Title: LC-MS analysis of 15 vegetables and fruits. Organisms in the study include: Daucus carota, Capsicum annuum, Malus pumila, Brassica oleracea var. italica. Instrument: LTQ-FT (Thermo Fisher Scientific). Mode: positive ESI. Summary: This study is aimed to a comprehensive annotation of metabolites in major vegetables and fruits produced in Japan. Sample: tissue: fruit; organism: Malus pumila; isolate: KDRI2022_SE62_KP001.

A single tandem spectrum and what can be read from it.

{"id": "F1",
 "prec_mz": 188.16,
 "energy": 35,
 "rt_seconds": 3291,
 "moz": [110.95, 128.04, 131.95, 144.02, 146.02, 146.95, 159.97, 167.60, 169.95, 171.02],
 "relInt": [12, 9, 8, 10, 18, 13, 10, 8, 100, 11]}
Best ion formula, uncertain: C10H22NO2+. The call may need more than this one scan.
